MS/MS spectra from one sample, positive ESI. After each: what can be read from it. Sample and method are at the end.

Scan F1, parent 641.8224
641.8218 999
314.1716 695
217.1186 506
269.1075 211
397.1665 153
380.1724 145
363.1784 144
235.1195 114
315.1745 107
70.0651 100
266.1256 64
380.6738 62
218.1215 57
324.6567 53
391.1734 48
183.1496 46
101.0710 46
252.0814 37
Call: Fragments with one fitting formula: 101.0710 C4H9N2O+, 70.0651 C4H8N+. No confident formula. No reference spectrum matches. Observed at 83 s.

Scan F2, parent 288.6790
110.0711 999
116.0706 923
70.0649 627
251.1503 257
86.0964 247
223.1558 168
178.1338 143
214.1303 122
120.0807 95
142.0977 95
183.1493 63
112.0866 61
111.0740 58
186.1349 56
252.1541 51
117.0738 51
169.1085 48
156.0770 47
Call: Fragments with one fitting formula: 86.0964 C5H12N+, 70.0649 C4H8N+. No confident formula. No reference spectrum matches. Observed at 82 s.

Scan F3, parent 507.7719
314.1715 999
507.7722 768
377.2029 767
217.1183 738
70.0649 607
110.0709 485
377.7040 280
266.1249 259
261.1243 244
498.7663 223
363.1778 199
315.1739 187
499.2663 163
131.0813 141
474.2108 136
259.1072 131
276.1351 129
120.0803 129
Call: Fragments with one fitting formula: 131.0813 C5H11N2O2+, 110.0709 C5H8N3+, 70.0649 C4H8N+. No confident formula. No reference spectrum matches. Observed at 82 s.

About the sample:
Organism: Burkholderia
Acquired on: impact
Extract: solid-phase extraction
Genotype: wild type
Medium: LB
Strain: Burkholderia cenocepacia K56-2
Study: Burkholderia trimethoprim LB
